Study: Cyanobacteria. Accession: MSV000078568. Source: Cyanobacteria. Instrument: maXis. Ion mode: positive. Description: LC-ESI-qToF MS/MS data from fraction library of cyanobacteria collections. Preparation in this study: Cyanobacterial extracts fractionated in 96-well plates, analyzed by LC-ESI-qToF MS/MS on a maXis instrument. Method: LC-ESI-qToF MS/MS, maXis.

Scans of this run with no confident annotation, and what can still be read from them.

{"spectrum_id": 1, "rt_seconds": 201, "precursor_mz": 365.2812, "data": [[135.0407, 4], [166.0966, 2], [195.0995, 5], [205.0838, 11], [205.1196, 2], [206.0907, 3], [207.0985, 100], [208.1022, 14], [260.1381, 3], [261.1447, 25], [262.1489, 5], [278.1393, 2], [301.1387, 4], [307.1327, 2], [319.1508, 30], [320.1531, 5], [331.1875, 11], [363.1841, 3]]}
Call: Likely Lauramidopropyl betaine, CCCCCCCCCCCC(=O)NCCC[N+](C)(C)CC(=O)[O-] or a close isomer (C19H38N2O3, [M+Na]+). Another ion of the same compound would help confirm this.
Peak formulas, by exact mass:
m/z 135.0407 C6H8NaO2+
m/z 207.0985 C10H16NaO3+

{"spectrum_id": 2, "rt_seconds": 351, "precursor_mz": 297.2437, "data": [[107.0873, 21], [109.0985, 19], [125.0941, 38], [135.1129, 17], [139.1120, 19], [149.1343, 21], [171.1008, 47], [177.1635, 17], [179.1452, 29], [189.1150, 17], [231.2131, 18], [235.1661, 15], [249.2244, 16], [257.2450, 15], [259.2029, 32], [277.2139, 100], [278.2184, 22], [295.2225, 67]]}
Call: Tentative composition C18H33O3+.

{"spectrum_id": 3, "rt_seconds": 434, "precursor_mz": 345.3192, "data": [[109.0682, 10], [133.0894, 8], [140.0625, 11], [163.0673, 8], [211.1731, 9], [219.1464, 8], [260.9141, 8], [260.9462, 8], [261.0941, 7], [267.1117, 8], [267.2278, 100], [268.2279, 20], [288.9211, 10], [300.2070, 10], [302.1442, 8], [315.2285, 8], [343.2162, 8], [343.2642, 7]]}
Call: Tentative composition C20H42NO3+. What was isolated is the M+1 isotope of that ion.
